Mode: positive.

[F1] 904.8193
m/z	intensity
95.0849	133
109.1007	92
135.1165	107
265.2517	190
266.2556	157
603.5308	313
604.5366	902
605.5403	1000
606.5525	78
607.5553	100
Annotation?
Best ion formula, uncertain: C57H108NO6+. What was isolated is the M+2 isotope of that ion. Elutes at 1711 s.

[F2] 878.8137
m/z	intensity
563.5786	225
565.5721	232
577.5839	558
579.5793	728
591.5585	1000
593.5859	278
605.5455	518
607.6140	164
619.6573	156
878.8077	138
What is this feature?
The ion is C55H108NO6+. Elutes at 1731 s.

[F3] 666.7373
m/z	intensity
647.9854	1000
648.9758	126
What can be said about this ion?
Reads as inorganic or metal-containing ion. This scan alone may not settle the call. Elutes at 1727 s.

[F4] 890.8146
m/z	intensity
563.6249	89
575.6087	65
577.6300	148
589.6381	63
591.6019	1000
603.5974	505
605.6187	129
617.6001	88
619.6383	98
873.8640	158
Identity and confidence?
Best ion formula, uncertain: C56H108NO6+. This scan alone may not settle the call. Elutes at 1713 s.

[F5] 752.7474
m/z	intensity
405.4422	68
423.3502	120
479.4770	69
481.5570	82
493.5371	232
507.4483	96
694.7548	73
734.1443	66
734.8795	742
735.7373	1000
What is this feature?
Best ion formula, uncertain: C48H98NO4+. This scan alone may not settle the call. Elutes at 1729 s.

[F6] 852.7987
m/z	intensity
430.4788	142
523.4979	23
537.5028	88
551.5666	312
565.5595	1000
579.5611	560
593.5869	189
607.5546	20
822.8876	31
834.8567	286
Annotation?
Best ion formula, uncertain: C53H106NO6+. Elutes at 1727 s.

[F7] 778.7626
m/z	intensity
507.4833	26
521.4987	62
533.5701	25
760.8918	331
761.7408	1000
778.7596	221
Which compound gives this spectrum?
Best ion formula, uncertain: C50H100NO4+. This scan alone may not settle the call. Elutes at 1721 s.

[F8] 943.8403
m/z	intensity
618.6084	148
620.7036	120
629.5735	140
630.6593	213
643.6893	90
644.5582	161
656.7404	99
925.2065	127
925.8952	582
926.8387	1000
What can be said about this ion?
Best ion formula, uncertain: C59H111N2O6+. This ion alone may not settle the call. Elutes at 1714 s.
Peak assignments: 618.6084 C45H78+•; 620.7036 C43H90N+; 629.5735 C41H75NO3+•; 644.5582 C41H74NO4+; 926.8387 C59H110N2O5+•

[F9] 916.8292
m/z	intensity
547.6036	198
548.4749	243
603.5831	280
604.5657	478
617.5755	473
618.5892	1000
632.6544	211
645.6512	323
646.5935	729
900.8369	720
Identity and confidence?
The ion is C58H110NO6+. Elutes at 1715 s.

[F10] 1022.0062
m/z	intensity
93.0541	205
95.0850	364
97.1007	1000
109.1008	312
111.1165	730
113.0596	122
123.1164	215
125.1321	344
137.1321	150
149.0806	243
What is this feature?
Tentatively CC1CCCCCCCCCCCCOCC(CO)OCCCCCCCCCCCCC(C)CCC(C)CCCCCCCCCCCCOCC(CO)OCCCCCCCCCCCCC(C)CC1 (C66H132O6, [M+H]+). Elutes at 1733 s.
Peak assignments: 93.0541 C3H9O3+; 95.0850 C7H11+; 97.1007 C7H13+; 109.1008 C8H13+; 111.1165 C8H15+; 113.0596 C6H9O2+; 123.1164 C9H15+; 125.1321 C9H17+; 137.1321 C10H17+; 149.0806 C6H13O4+
Chance of each structure for C66H132O6 [M+H]+: CC1CCCCCCCCCCCCOCC(CO)OCCCCCCCCCCCCC(C)CCC(C)CCCCCCCCCCCCOCC(CO)OCCCCCCCCCCCCC(C)CC1: 51%; not listed: 49%

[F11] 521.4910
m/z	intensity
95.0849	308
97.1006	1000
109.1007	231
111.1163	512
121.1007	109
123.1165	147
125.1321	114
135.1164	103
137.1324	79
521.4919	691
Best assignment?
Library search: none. Ranked ion formulas (unconfirmed): C34H65O3+, score 0.87. If C34H65O3+: assigned ions: 137.1324 C10H17+, 135.1164 C10H15+, 125.1321 C9H17+, 123.1165 C9H15+, 121.1007 C9H13+, 111.1163 C8H15+, 109.1007 C8H13+, 97.1006 C7H13+, 95.0849 C7H11+. Elutes at 1723 s.

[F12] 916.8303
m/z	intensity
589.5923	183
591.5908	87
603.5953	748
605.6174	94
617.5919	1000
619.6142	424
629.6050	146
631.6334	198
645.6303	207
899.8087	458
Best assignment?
Best ion formula, uncertain: C58H110NO6+. Elutes at 1725 s.

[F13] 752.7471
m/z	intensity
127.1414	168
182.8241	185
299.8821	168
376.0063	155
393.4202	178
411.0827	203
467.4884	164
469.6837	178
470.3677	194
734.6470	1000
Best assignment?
Best ion formula, uncertain: C48H98NO4+. This scan alone may not settle the call. Elutes at 1718 s.

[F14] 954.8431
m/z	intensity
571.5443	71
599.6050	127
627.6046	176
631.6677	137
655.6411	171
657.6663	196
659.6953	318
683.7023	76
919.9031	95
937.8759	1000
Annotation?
The ion is C61H112NO6+. This scan alone may not settle the call. Elutes at 1716 s.

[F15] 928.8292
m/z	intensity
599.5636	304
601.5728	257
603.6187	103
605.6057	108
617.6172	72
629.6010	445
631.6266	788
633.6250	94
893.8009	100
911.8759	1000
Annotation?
Best ion formula, uncertain: C59H110NO6+. Elutes at 1715 s.

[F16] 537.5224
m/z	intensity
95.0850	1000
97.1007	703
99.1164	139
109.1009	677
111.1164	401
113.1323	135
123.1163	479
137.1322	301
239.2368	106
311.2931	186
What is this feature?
Best ion formula, uncertain: C35H69O3+. This scan alone may not settle the call. Elutes at 1733 s.
Peak assignments: 95.0850 C7H11+; 97.1007 C7H13+; 99.1164 C7H15+; 109.1009 C8H13+; 111.1164 C8H15+; 113.1323 C8H17+; 123.1163 C9H15+; 137.1322 C10H17+; 239.2368 C16H31O+; 311.2931 C20H39O2+

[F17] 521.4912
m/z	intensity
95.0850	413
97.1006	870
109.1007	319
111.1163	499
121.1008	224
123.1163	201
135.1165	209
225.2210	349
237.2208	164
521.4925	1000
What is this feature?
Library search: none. Ranked ion formulas (unconfirmed): C34H65O3+, score 0.87. If C34H65O3+: peaks explained: 237.2208 C16H29O+, 225.2210 C15H29O+, 135.1165 C10H15+, 123.1163 C9H15+, 121.1008 C9H13+, 111.1163 C8H15+, 109.1007 C8H13+, 97.1006 C7H13+, 95.0850 C7H11+. Elutes at 1733 s.

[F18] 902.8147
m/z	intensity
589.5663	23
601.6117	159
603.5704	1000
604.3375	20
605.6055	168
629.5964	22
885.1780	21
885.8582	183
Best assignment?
Best ion formula, uncertain: C57H108NO6+. Elutes at 1717 s.
Peak assignments: 603.5704 C40H75O3+

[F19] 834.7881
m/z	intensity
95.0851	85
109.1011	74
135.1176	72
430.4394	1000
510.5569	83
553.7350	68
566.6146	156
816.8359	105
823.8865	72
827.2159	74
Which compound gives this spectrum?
Best ion formula, uncertain: C53H104NO5+. Elutes at 1725 s.
Peak assignments: 95.0851 C7H11+; 109.1011 C8H13+; 430.4394 C30H56N+

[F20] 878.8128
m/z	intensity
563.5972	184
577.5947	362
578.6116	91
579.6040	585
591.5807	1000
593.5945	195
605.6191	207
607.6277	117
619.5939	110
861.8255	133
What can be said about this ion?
Best ion formula, uncertain: C55H108NO6+. Elutes at 1722 s.

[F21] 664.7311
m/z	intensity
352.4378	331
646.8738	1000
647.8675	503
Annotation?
Reads as inorganic or metal-containing ion. Elutes at 1723 s.

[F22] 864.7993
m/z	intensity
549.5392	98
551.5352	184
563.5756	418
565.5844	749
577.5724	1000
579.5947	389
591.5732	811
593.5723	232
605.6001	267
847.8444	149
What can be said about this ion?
Best ion formula, uncertain: C54H106NO6+. This scan alone may not settle the call. Elutes at 1721 s.

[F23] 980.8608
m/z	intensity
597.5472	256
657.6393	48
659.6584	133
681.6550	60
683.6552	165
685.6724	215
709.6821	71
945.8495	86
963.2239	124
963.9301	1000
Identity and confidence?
The ion is C63H114NO6+. This scan alone may not settle the call. Much of the strong signal is not assigned to this ion. Elutes at 1720 s.

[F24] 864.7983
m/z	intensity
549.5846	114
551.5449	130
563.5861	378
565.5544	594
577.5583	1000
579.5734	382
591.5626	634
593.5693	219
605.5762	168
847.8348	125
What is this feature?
The ion is C54H106NO6+. This scan alone may not settle the call. Elutes at 1712 s.

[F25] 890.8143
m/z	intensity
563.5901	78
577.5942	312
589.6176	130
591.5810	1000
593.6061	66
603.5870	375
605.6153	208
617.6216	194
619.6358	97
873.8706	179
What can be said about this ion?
Best ion formula, uncertain: C56H108NO6+. This scan alone may not settle the call. Elutes at 1723 s.

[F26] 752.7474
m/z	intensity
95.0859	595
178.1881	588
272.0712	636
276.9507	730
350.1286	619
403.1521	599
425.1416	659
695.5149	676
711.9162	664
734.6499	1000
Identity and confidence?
Best ion formula, uncertain: C48H98NO4+. This scan alone may not settle the call. Elutes at 1728 s.

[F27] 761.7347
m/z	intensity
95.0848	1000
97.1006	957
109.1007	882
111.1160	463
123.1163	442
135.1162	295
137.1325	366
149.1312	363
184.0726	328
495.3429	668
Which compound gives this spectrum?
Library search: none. No formula scored well. By mass alone: 137.1325 C10H17+, 135.1162 C10H15+, 123.1163 C9H15+, 111.1160 C8H15+, 109.1007 C8H13+, 97.1006 C7H13+, 95.0848 C7H11+. Elutes at 1731 s.

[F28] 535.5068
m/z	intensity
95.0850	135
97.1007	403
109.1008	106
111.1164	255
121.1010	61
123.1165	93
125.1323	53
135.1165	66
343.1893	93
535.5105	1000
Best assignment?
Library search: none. Ranked ion formulas (unconfirmed): C35H67O3+, score 0.78. If C35H67O3+: assigned ions: 135.1165 C10H15+, 125.1323 C9H17+, 123.1165 C9H15+, 121.1010 C9H13+, 111.1164 C8H15+, 109.1008 C8H13+, 97.1007 C7H13+, 95.0850 C7H11+. Elutes at 1725 s.

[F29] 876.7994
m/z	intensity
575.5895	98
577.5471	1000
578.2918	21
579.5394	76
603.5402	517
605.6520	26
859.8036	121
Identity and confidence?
The ion is C55H106NO6+. This scan alone may not settle the call. Elutes at 1713 s.

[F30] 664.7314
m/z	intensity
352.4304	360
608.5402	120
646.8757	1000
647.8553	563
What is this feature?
Reads as inorganic or metal-containing ion. Elutes at 1733 s.

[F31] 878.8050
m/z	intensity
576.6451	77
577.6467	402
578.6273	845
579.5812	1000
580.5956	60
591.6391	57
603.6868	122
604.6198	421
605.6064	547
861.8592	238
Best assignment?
Best ion formula, uncertain: C55H106NO6+. What was isolated is the M+2 isotope of that ion. Elutes at 1711 s.

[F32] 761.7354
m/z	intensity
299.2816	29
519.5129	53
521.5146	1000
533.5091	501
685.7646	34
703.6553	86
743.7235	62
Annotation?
Best ion formula, uncertain: C50H97O4+. This scan alone may not settle the call. Much of the strong signal is not assigned to this ion. Elutes at 1722 s.

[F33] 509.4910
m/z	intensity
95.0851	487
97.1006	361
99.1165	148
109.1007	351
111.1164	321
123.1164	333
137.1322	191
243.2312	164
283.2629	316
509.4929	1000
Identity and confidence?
Best ion formula, uncertain: C33H65O3+. Elutes at 1718 s.
Peak assignments: 95.0851 C7H11+; 97.1006 C7H13+; 99.1165 C7H15+; 109.1007 C8H13+; 111.1164 C8H15+; 123.1164 C9H15+; 137.1322 C10H17+; 243.2312 C15H31O2+; 283.2629 C18H35O2+; 509.4929 C33H65O3+ (precursor)

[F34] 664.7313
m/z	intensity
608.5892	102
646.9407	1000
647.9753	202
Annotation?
Reads as inorganic or metal-containing ion. This scan alone may not settle the call. Elutes at 1714 s.

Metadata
Source given for the study: soil microbial community
MS platform: LTQ Orbitrap Velos Pro
Method: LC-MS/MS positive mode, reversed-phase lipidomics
Time: 180 min after wet-up
Treatment: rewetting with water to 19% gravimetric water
Material: arid grassland soil
Data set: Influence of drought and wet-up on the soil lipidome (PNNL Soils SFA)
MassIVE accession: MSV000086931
